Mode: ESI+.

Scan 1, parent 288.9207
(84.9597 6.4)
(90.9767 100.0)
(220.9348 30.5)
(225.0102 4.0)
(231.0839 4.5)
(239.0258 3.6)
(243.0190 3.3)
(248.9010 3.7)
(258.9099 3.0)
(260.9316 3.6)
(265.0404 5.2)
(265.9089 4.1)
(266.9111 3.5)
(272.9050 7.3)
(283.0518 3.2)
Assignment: Likely inorganic or metal-containing ion. (p = 0.80). Retention 1.1 min.

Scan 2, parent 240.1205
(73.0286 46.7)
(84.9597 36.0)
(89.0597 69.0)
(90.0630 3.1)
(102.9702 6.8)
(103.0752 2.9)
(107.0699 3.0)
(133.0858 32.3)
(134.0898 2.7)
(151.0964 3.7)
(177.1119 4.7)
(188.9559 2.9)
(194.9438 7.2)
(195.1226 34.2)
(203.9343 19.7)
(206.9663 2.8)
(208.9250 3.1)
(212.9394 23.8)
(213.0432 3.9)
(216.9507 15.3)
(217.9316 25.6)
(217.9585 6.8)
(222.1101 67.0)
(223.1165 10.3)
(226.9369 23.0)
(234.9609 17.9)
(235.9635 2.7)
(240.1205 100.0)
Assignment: Ion C10H19NNaO4+, likely [M+Na]+ of C10H19NO4; structure open. (p = 0.82). Retention 1.1 min.
Peak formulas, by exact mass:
  m/z 240.1205 C10H19NNaO4+ precursor
  m/z 222.1101 C10H17NNaO3+ (H2O lost)
  m/z 151.0964 C6H15O4+ (C4H4NNa lost)
  m/z 107.0699 C4H11O3+
  m/z 103.0752 C5H11O2+
  m/z 89.0597 C4H9O2+
  m/z 73.0286 C3H5O2+

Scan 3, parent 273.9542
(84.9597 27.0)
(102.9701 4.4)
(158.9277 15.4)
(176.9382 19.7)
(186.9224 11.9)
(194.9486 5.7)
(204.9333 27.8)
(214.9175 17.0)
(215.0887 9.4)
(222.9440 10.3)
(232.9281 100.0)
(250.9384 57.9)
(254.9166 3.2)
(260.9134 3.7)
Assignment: Likely inorganic or metal-containing ion. (p = 0.80). Retention 1.1 min.

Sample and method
MS platform: Q Exactive
Study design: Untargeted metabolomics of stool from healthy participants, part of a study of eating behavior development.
Run type: blank
Method: C18 RP-UHPLC, Q Exactive, positive mode
Data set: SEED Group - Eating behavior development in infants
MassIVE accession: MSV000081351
